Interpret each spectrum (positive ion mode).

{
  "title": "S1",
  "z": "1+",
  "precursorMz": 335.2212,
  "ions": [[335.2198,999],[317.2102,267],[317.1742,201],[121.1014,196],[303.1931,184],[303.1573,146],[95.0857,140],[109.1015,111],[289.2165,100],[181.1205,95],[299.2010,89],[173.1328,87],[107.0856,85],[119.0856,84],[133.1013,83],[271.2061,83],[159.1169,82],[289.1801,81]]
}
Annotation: Precursor loses H2O to 317.2102, 2 H2O to 299.2010, CH2O2 to 289.2165, CH2O2 + H2O to 271.2061. Small ions: 173.1328 C13H17+, 159.1169 C12H15+, 133.1013 C10H13+, 121.1014 C9H13+, 119.0856 C9H11+, 109.1015 C8H13+, 107.0856 C8H11+, 95.0857 C7H11+. It comes off at 1075 s.

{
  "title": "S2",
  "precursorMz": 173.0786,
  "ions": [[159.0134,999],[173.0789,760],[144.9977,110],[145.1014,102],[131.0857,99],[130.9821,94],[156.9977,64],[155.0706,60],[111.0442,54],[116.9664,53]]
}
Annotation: Best ion formula, uncertain: C6H14NaO4+. Another ion of the same compound would help confirm this. It comes off at 1077 s.

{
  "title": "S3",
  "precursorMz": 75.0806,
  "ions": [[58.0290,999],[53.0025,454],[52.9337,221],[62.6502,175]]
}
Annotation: The ion is C4H11O+. A better scan would help confirm this. It comes off at 1077 s.

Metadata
Instrument: Q Exactive HF
Preparation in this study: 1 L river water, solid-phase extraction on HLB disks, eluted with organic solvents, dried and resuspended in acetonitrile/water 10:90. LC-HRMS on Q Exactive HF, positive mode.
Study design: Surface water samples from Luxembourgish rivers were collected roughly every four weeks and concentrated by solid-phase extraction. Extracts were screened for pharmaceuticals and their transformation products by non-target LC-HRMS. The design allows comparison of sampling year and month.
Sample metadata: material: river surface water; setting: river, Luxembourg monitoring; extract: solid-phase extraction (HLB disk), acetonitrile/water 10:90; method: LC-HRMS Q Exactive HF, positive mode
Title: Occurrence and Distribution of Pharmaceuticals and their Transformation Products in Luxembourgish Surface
